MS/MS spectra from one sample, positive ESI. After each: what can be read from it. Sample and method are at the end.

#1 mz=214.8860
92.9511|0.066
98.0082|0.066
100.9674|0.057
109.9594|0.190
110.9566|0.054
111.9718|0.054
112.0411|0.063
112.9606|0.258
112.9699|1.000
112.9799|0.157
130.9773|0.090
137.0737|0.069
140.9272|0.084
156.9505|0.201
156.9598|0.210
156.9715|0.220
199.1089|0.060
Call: Reads as inorganic or metal-containing ion. Estimated probability 0.65. Retention 0.3 min.

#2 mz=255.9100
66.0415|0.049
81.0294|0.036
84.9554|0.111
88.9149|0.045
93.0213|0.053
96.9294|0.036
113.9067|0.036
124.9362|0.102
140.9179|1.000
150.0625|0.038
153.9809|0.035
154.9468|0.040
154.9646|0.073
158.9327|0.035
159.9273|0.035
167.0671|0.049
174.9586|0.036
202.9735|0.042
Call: Reads as inorganic or metal-containing ion. Estimated probability 0.65. Retention 0.3 min.

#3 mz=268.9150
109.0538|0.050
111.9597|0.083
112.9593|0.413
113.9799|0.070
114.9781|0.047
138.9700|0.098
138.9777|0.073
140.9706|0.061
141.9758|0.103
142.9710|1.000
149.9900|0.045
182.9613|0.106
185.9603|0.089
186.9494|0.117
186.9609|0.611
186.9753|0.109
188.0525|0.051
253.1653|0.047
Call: Reads as inorganic or metal-containing ion. Estimated probability 0.65. Retention 0.4 min.

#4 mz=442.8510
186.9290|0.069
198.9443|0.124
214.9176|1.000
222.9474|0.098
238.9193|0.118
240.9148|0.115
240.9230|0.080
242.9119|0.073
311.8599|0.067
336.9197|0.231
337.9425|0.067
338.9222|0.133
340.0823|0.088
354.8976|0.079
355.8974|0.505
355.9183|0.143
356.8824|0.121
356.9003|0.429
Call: Reads as inorganic or metal-containing ion. Estimated probability 0.65. Retention 0.4 min.

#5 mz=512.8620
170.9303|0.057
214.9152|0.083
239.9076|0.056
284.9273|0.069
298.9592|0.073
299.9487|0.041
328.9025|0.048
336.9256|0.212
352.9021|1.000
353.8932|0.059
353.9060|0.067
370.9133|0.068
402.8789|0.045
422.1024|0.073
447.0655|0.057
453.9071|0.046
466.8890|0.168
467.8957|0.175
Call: Reads as inorganic or metal-containing ion. Estimated probability 0.65. Retention 0.4 min.

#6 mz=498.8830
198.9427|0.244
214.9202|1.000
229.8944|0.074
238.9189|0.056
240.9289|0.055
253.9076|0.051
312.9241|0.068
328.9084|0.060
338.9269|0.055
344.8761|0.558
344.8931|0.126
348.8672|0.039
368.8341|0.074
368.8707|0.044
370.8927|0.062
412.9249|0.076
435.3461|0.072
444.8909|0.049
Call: Reads as inorganic or metal-containing ion. Estimated probability 0.65. Retention 0.4 min.

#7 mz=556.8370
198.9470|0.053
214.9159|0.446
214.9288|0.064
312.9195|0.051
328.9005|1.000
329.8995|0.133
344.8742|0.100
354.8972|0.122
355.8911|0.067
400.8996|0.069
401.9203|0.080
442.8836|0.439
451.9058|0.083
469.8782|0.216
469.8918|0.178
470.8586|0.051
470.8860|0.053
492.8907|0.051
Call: Reads as inorganic or metal-containing ion. Estimated probability 0.80. Retention 0.4 min.

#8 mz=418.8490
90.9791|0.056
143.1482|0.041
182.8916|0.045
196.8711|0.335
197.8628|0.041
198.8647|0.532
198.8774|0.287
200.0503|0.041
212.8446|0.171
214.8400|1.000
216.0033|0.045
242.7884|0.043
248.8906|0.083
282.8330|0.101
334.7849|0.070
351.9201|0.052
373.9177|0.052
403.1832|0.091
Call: Reads as inorganic or metal-containing ion. Estimated probability 0.65. Retention 0.4 min.

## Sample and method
Source given for the study: cover crops
Study design: Root exudates of about 19 cover crop species were profiled by untapped LC-MS/MS in data-dependent acquisition mode. Each species has about three replicates, alongside pooled QC and blank samples. The design supports comparing exudate profiles between species.
Preparation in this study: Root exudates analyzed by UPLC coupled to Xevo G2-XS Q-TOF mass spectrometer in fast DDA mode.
Sample metadata: material: root exudate
Dataset: CoverCrop RootExudates LCMS/MS DDA
